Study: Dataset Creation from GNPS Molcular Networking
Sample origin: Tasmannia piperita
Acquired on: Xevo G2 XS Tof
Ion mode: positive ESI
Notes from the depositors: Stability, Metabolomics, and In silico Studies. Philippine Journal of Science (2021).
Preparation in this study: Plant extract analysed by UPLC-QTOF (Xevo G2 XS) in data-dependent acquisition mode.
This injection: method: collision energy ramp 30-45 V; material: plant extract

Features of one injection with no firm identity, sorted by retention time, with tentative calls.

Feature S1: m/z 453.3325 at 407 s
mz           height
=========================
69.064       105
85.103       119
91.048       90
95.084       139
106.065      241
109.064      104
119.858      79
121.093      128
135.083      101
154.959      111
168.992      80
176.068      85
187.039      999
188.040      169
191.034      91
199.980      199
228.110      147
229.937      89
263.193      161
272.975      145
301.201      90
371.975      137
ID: Best ion formula, uncertain: C28H46NaO3+. This ion alone may not settle the call. Some main peaks are unassigned, so the spectrum may be mixed.

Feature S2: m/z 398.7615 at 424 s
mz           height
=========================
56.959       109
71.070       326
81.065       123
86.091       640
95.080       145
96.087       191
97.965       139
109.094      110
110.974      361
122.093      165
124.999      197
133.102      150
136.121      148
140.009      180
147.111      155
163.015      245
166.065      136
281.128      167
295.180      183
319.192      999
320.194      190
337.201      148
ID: No formula scored well. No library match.

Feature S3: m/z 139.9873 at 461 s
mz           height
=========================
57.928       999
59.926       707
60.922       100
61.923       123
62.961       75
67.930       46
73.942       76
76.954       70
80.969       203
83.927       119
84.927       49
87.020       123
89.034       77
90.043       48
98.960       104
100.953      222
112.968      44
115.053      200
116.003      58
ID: Reads as inorganic or metal-containing ion. This scan alone may not settle the call.

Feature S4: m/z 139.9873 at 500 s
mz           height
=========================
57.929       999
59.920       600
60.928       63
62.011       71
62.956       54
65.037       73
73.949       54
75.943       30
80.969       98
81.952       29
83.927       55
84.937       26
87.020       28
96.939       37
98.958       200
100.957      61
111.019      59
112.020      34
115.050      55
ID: Reads as inorganic or metal-containing ion. This scan alone may not settle the call.
